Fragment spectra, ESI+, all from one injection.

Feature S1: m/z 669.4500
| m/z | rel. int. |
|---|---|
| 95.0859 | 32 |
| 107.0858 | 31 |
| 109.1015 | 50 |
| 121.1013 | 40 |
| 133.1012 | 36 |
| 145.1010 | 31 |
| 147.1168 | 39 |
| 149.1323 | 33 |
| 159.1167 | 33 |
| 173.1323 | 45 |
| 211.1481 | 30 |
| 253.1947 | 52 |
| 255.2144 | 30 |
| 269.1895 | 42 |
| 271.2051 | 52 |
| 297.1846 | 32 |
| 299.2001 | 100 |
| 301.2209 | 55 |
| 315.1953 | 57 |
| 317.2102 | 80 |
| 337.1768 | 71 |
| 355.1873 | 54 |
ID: Ranked ion formulas (unconfirmed): C37H66O8P+, score 0.51. The first would be C37H65O8P as [M+H]+. Under C37H66O8P+: fragment formulas: 355.1873 C15H32O7P+, 337.1768 C15H30O6P+, 317.2102 C20H29O3+, 315.1953 C20H27O3+, 299.2001 C20H27O2+, 297.1846 C20H25O2+, 271.2051 C19H27O+, 269.1895 C19H25O+, 253.1947 C19H25+, 211.1481 C16H19+, 173.1323 C13H17+, 159.1167 C12H15+, 149.1323 C11H17+, 147.1168 C11H15+, 145.1010 C11H13+, 133.1012 C10H13+, 121.1013 C9H13+, 109.1015 C8H13+, 107.0858 C8H11+, 95.0859 C7H11+. Elutes at 5.5 min.

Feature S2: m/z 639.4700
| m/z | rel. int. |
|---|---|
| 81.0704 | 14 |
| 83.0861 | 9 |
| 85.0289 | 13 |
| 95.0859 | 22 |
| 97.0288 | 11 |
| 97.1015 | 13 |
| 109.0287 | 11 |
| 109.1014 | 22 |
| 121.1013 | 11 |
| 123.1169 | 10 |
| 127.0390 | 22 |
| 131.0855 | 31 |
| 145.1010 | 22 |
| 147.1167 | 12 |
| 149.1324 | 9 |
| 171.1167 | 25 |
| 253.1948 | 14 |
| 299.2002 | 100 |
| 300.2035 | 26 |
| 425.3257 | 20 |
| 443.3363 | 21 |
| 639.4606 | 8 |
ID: Ranked ion formulas (unconfirmed): C32H68N2O8P+, score 0.47. By mass alone: 171.1167 C13H15+, 149.1324 C11H17+, 147.1167 C11H15+, 145.1010 C11H13+, 131.0855 C10H11+, 127.0390 C6H7O3+, 123.1169 C9H15+, 121.1013 C9H13+, 109.1014 C8H13+, 109.0287 C6H5O2+, 97.1015 C7H13+, 97.0288 C5H5O2+, 95.0859 C7H11+, 85.0289 C4H5O2+, 83.0861 C6H11+, 81.0704 C6H9+. Elutes at 5.5 min.

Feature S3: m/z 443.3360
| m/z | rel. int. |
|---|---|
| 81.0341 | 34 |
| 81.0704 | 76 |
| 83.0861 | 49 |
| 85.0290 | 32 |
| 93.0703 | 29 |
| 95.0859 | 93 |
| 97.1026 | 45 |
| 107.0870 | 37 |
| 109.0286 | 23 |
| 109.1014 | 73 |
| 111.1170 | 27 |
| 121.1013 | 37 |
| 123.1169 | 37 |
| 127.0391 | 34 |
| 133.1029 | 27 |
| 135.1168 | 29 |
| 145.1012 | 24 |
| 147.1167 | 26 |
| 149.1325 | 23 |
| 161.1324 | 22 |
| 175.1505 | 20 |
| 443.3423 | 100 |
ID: Ranked ion formulas (unconfirmed): C25H47O6+, score 0.63. The first would be C25H46O6 as [M+H]+. Under C25H47O6+: main product ions: 161.1324 C12H17+, 149.1325 C11H17+, 147.1167 C11H15+, 145.1012 C11H13+, 135.1168 C10H15+, 127.0391 C6H7O3+, 123.1169 C9H15+, 121.1013 C9H13+, 111.1170 C8H15+, 109.1014 C8H13+, 109.0286 C6H5O2+, 95.0859 C7H11+, 93.0703 C7H9+, 85.0290 C4H5O2+, 83.0861 C6H11+, 81.0704 C6H9+, 81.0341 C5H5O+. Elutes at 5.5 min.

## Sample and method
Species named by the depositors: Homo sapiens
Instrument: Q Exactive
Study design: Soil collected beneath the left hip of two human corpses in a forensic decomposition study was sampled at multiple time points after placement. The design follows soil metabolite changes over days of decomposition, including before and after rupture.
Preparation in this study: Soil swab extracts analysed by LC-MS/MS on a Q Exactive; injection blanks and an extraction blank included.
Sample metadata: health: pre rupture; setting: pine forest; time: 2 days since placement; material: soil beneath corpse left hip; treatment: corpse decomposition
Study: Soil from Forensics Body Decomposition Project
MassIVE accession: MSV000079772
